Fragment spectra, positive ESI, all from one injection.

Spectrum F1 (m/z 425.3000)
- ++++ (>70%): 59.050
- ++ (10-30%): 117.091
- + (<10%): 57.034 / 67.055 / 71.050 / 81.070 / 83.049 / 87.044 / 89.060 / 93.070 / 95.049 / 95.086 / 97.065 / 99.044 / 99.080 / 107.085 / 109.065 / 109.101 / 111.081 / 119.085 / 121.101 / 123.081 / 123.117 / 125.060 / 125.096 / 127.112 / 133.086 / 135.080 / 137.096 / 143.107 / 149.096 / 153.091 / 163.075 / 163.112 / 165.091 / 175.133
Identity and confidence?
By mass alone: 135.080 C9H11O+, 125.096 C8H13O+, 123.117 C9H15+, 123.081 C8H11O+, 117.091 C6H13O2+, 111.081 C7H11O+, 109.101 C8H13+, 109.065 C7H9O+, 107.085 C8H11+, 99.044 C5H7O2+, 95.086 C7H11+, 93.070 C7H9+, 89.060 C4H9O2+, 87.044 C4H7O2+, 81.070 C6H9+, 71.050 C4H7O+, 59.050 C3H7O+, 57.034 C3H5O+. Elutes at 174 s.

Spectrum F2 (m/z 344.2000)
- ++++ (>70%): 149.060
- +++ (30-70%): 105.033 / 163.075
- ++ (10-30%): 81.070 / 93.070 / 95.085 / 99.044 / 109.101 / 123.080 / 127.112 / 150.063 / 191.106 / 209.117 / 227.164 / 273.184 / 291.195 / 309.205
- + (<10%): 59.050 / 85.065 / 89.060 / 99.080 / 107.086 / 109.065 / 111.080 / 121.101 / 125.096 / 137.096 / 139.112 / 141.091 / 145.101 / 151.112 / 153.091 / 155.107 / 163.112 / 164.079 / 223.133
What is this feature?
By mass alone: 155.107 C9H15O2+, 151.112 C10H15O+, 145.101 C11H13+, 137.096 C9H13O+, 127.112 C8H15O+, 125.096 C8H13O+, 123.080 C8H11O+, 121.101 C9H13+, 111.080 C7H11O+, 109.101 C8H13+, 109.065 C7H9O+, 107.086 C8H11+, 99.080 C6H11O+, 99.044 C5H7O2+, 95.085 C7H11+, 93.070 C7H9+, 89.060 C4H9O2+, 85.065 C5H9O+, 81.070 C6H9+, 59.050 C3H7O+. Ranked ion formulas (unconfirmed): C16H30N3O3S+ 0.48. Elutes at 181 s.

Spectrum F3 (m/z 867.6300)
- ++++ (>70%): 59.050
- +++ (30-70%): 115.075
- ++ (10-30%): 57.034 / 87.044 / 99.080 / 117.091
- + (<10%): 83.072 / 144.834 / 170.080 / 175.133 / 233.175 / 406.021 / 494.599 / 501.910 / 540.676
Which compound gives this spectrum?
Best ion formula, uncertain: C48H92KO10+. Another ion of the same compound would help confirm this. Confidence 0.64. Elutes at 378 s.
Assigned peaks: 57.034 C3H5O+; 59.050 C3H7O+; 87.044 C4H7O2+; 99.080 C6H11O+; 115.075 C6H11O2+; 117.091 C6H13O2+; 175.133 C9H19O3+; 233.175 C12H25O4+

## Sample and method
Species: Homo sapiens
MS platform: Q Exactive
Method: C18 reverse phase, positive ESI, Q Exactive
Extract: ethanol-water (9:1)
Time: day 1
Material: oral cavity swab
Tags: SEED, untargeted metabolomics, fecal
Repository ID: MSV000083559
